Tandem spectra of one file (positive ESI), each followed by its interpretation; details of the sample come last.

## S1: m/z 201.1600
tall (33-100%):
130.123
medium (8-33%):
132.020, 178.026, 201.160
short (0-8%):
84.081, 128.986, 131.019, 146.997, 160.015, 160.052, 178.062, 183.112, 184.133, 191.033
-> C10H21N2O2+; most likely C10H20N2O2 as [M+H]+. No structure assigned. Retention 22 s.
Peaks:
  201.160 = C10H21N2O2+ precursor
  130.123 = C7H16NO+ loss of C3H5NO
  84.081 = C5H10N+

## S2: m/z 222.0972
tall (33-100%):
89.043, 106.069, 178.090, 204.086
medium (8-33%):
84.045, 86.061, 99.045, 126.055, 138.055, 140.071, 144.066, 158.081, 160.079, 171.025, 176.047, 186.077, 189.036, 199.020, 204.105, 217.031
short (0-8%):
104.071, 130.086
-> Tentative composition C8H16NO6+. Some main peaks are unassigned, so the spectrum may be mixed. Retention 23 s.

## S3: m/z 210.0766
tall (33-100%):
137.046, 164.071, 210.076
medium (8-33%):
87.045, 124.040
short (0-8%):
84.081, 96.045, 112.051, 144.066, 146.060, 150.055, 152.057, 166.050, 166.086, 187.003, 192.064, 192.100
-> C10H12NO4+; most likely C10H11NO4 as [M+H]+. No structure assigned. Retention 24 s.
Peaks:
  210.076 = C10H12NO4+ precursor
  166.086 = C9H12NO2+ loss of CO2
  166.050 = C8H8NO3+ loss of C2H4O
  164.071 = C9H10NO2+ loss of CH2O2
  150.055 = C8H8NO2+ loss of C2H4O2
  146.060 = C9H8NO+ loss of CH2O2 + H2O
  144.066 = C6H10NO3+ loss of C4H2O
  124.040 = C6H6NO2+ loss of C4H6O2
  87.045 = C4H7O2+

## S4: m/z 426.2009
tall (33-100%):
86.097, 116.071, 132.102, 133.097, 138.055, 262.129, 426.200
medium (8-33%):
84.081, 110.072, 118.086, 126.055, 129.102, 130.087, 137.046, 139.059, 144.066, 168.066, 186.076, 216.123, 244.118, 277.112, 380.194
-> Neutral losses: CH2O2 to 380.194. Small ions: 144.066 C6H10NO3+, 133.097 C5H13N2O2+, 130.087 C6H12NO2+, 126.055 C6H8NO2+, 118.086 C5H12NO2+, 116.071 C5H10NO2+, 86.097 C5H12N+, 84.081 C5H10N+. Possible markers: 86.097 (leucine or isoleucine immonium), 84.081 (lysine or pipecolate immonium). Retention 24 s.

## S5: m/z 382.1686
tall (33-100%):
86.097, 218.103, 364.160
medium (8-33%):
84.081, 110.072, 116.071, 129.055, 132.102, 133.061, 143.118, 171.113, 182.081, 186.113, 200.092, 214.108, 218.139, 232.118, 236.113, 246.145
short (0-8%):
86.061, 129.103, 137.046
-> Tentative composition C15H28NO10+. This scan alone may not settle the call. Retention 25 s.
Peaks:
  364.160 = C15H26NO9+ loss of H2O
  236.113 = C9H18NO6+
  232.118 = C10H18NO5+
  218.139 = C10H20NO4+
  218.103 = C9H16NO5+
  214.108 = C10H16NO4+
  200.092 = C9H14NO4+
  186.113 = C9H16NO3+
  182.081 = C9H12NO3+
  132.102 = C6H14NO2+
  129.055 = C6H9O3+
  116.071 = C5H10NO2+
  86.097 = C5H12N+
  86.061 = C4H8NO+
  84.081 = C5H10N+

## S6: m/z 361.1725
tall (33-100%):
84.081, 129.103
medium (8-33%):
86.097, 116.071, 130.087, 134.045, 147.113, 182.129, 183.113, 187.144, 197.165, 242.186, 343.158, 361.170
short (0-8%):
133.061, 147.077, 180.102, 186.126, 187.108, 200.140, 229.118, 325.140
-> Small ions: 147.113 C6H15N2O2+, 147.077 C5H11N2O3+, 116.071 C5H10NO2+, 86.097 C5H12N+, 84.081 C5H10N+. Possible markers: 86.097 (leucine or isoleucine immonium), 84.081 (lysine or pipecolate immonium). Tentative formulas, best first: C14H25N4O7+ (score 0.22, explains 92%). Retention 25 s.

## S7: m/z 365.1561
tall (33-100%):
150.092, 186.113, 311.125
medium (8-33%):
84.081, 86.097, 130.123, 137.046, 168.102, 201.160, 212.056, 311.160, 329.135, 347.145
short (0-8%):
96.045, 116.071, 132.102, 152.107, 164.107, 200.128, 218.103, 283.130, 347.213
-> C14H25N2O9+; most likely C14H24N2O9 as [M+H]+. No structure assigned. This scan alone may not settle the call. Retention 25 s.
Peaks:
  347.145 = C14H23N2O8+ loss of H2O
  329.135 = C14H21N2O7+ loss of 2 H2O
  311.125 = C14H19N2O6+ loss of 3 H2O
  283.130 = C13H19N2O5+ loss of CH6O4
  218.103 = C9H16NO5+
  201.160 = C10H21N2O2+
  200.128 = C10H18NO3+
  186.113 = C9H16NO3+
  168.102 = C9H14NO2+
  164.107 = C10H14NO+
  152.107 = C9H14NO+
  150.092 = C9H12NO+
  132.102 = C6H14NO2+
  130.123 = C7H16NO+
  116.071 = C5H10NO2+
  96.045 = C5H6NO+
  86.097 = C5H12N+
  84.081 = C5H10N+

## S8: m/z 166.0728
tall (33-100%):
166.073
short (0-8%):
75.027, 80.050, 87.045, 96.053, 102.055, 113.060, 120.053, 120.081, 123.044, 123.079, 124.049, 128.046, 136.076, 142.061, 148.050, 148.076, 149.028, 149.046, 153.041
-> C6H8N5O+; most likely C6H7N5O as [M+H]+. No structure assigned. Retention 26 s.

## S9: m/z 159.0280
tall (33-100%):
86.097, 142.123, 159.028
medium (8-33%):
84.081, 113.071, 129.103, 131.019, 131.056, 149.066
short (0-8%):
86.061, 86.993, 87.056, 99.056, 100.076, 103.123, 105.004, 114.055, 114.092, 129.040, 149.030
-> No confident match or formula. Retention 26 s.

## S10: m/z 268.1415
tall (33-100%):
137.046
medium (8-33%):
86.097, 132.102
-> C11H18N5O3+; most likely C11H17N5O3 as [M+H]+. No structure assigned. Class: Carboxylic acids and derivatives. Retention 27 s.
Peaks:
  137.046 = C5H5N4O+
  132.102 = C6H14NO2+
  86.097 = C5H12N+

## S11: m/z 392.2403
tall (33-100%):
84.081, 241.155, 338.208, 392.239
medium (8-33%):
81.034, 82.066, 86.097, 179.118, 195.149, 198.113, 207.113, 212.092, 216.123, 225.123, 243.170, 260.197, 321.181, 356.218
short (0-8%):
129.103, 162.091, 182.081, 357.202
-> Neutral losses: 3 H2O to 338.208, C5H8O4 to 260.197. Small ions: 86.097 C5H12N+, 84.081 C5H10N+, 82.066 C5H8N+, 81.034 C5H5O+. Possible markers: 84.081 (lysine or pipecolate immonium). Tentative formulas, best first: C17H34N3O7+ (score 0.42, explains 94%). Retention 28 s.

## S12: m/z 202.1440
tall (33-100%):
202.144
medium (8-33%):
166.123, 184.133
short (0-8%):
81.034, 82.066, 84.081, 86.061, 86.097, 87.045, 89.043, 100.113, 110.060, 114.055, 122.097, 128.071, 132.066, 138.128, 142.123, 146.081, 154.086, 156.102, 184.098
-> Tentative composition C10H20NO3+. Retention 28 s.
Peaks:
  202.144 = C10H20NO3+ precursor
  184.133 = C10H18NO2+ loss of H2O
  166.123 = C10H16NO+ loss of 2 H2O
  156.102 = C8H14NO2+ loss of C2H6O
  154.086 = C8H12NO2+ loss of C2H8O
  146.081 = C6H12NO3+ loss of C4H8
  142.123 = C8H16NO+ loss of C2H4O2
  138.128 = C9H16N+ loss of CH2O2 + H2O
  132.066 = C5H10NO3+ loss of C5H10
  128.071 = C6H10NO2+ loss of C4H10O
  122.097 = C8H12N+ loss of C2H8O3
  114.055 = C5H8NO2+ loss of C5H12O
  110.060 = C6H8NO+ loss of C4H12O2
  100.113 = C6H14N+
  87.045 = C4H7O2+
  86.097 = C5H12N+
  86.061 = C4H8NO+
  84.081 = C5H10N+
  82.066 = C5H8N+
  81.034 = C5H5O+

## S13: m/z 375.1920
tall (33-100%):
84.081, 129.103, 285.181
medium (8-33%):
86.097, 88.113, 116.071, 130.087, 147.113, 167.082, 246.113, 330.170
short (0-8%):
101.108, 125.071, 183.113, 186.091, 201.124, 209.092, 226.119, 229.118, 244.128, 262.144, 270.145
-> Tentative composition C20H27N2O5+. Retention 28 s.
Peaks:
  330.170 = C19H24NO4+ loss of CH3NO
  262.144 = C15H20NO3+
  246.113 = C14H16NO3+
  229.118 = C10H17N2O4+
  209.092 = C10H13N2O3+
  201.124 = C9H17N2O3+
  186.091 = C12H12NO+
  183.113 = C9H15N2O2+
  167.082 = C8H11N2O2+
  147.113 = C6H15N2O2+
  130.087 = C6H12NO2+
  129.103 = C6H13N2O+
  125.071 = C6H9N2O+
  116.071 = C5H10NO2+
  101.108 = C5H13N2+
  88.113 = C5H14N+
  86.097 = C5H12N+
  84.081 = C5H10N+

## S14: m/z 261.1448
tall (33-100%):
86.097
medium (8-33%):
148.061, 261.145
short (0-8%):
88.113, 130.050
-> Likely Leu-Glu, CC(C)CC(N)C(=O)NC(CCC(=O)O)C(=O)O or a close isomer (C11H20N2O5, [M+H]+). Class: Carboxylic acids and derivatives. Retention 28 s.
Possible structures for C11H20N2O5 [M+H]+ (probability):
  Leu-Glu, CC(C)CC(N)C(=O)NC(CCC(=O)O)C(=O)O, p=88%
  other, p=12%
Peaks:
  261.145 = C11H21N2O5+ precursor
  148.061 = C5H10NO4+
  130.050 = C5H8NO3+
  88.113 = C5H14N+
  86.097 = C5H12N+

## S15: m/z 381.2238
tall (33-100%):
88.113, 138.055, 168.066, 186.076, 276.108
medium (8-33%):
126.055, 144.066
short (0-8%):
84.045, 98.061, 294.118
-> Small ions: 144.066 C6H10NO3+, 88.113 C5H14N+, 84.045 C4H6NO+. Retention 30 s.

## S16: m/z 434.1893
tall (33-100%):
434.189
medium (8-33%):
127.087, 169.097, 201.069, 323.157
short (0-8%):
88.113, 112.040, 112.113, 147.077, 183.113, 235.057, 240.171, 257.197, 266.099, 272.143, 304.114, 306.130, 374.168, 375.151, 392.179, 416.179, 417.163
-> C17H32N5O4S2+; most likely C17H31N5O4S2 as [M+H]+. No structure assigned. Class: Carboxylic acids and derivatives. Retention 30 s.
Peaks:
  434.189 = C17H32N5O4S2+ precursor
  417.163 = C17H29N4O4S2+ loss of NH3
  416.179 = C17H30N5O3S2+ loss of H2O
  392.179 = C15H30N5O3S2+ loss of C2H2O
  375.151 = C15H27N4O3S2+ loss of C2H5NO
  374.168 = C15H28N5O2S2+ loss of C2H4O2
  323.157 = C12H27N4O2S2+
  306.130 = C12H24N3O2S2+
  304.114 = C12H22N3O2S2+
  272.143 = C12H22N3O2S+
  266.099 = C9H20N3O2S2+
  257.197 = C12H25N4O2+
  240.171 = C12H22N3O2+
  183.113 = C9H15N2O2+
  169.097 = C8H13N2O2+
  147.077 = C5H11N2O3+
  127.087 = C6H11N2O+
  112.113 = C7H14N+
  112.040 = C5H6NO2+
  88.113 = C5H14N+

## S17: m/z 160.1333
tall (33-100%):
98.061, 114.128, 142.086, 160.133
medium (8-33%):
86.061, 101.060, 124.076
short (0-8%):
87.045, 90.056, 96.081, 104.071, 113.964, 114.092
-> Ion formula C8H18NO2+; adduct and structure open. Retention 31 s.
Peaks:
  160.133 = C8H18NO2+ precursor
  114.128 = C7H16N+ loss of CH2O2
  104.071 = C4H10NO2+ loss of C4H8
  101.060 = C5H9O2+ loss of C3H9N
  98.061 = C5H8NO+ loss of C3H10O
  87.045 = C4H7O2+ loss of C4H11N
  86.061 = C4H8NO+ loss of C4H10O

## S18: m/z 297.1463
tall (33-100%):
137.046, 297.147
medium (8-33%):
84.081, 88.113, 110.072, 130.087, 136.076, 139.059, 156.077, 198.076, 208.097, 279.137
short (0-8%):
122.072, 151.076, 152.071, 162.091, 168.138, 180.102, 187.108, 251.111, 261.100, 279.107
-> Small ions: 152.071 C8H10NO2+, 130.087 C6H12NO2+, 88.113 C5H14N+, 84.081 C5H10N+. Possible markers: 84.081 (lysine or pipecolate immonium). Retention 31 s.

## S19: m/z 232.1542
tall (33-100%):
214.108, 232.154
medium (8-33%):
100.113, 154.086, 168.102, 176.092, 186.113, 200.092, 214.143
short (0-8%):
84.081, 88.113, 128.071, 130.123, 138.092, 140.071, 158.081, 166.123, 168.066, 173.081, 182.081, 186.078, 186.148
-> Tentative composition C11H22NO4+. Retention 32 s.
Peaks:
  232.154 = C11H22NO4+ precursor
  214.143 = C11H20NO3+ loss of H2O
  186.148 = C10H20NO2+ loss of CH2O2
  186.113 = C9H16NO3+ loss of C2H6O
  176.092 = C7H14NO4+ loss of C4H8
  173.081 = C8H13O4+ loss of C3H9N
  168.102 = C9H14NO2+ loss of C2H8O2
  166.123 = C10H16NO+ loss of CH6O3
  158.081 = C7H12NO3+ loss of C4H10O
  154.086 = C8H12NO2+ loss of C3H10O2
  138.092 = C8H12NO+ loss of C3H10O3
  130.123 = C7H16NO+
  128.071 = C6H10NO2+
  100.113 = C6H14N+
  88.113 = C5H14N+
  84.081 = C5H10N+

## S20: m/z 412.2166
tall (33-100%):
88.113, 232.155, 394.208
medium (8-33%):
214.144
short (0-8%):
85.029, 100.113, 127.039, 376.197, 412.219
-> C17H34NO10+; most likely C17H33NO10 as [M+H]+. No structure assigned. Class: Organooxygen compounds. Retention 32 s.
Peaks:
  412.219 = C17H34NO10+ precursor
  394.208 = C17H32NO9+ loss of H2O
  376.197 = C17H30NO8+ loss of 2 H2O
  232.155 = C11H22NO4+
  214.144 = C11H20NO3+
  100.113 = C6H14N+
  88.113 = C5H14N+
  85.029 = C4H5O2+

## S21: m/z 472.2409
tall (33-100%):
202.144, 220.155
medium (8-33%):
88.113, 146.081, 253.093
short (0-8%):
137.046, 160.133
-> Small ions: 146.081 C6H12NO3+, 88.113 C5H14N+. Tentative formulas, best first: C19H38NO12+ (score 0.30, explains 92%). Retention 32 s.

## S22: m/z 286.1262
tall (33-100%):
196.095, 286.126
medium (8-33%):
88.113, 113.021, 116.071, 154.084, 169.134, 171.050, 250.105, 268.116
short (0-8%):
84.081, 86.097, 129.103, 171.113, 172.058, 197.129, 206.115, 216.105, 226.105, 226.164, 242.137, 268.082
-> C11H21NNaO6+; most likely C11H21NO6 as [M+Na]+. No structure assigned. Retention 32 s.
Peaks:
  286.126 = C11H21NNaO6+ precursor
  268.116 = C11H19NNaO5+ loss of H2O
  242.137 = C10H21NNaO4+ loss of CO2
  226.105 = C9H17NNaO4+ loss of C2H4O2
  206.115 = C10H17NNaO2+ loss of CH4O4
  196.095 = C8H15NNaO3+ loss of C3H6O3
  172.058 = C5H11NNaO4+
  154.084 = C6H13NNaO2+
  116.071 = C5H10NO2+
  113.021 = C3H6NaO3+
  88.113 = C5H14N+
  86.097 = C5H12N+
  84.081 = C5H10N+

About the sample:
Source: Mus musculus
MS platform: Q Exactive
Study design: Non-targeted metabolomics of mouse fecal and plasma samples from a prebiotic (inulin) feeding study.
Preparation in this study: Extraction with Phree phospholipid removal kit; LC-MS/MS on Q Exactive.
Sample metadata: extract: Phree phospholipid removal kit; treatment: inulin prebiotic; material: feces
Data set: Plasma and Fecal Samples
Accession: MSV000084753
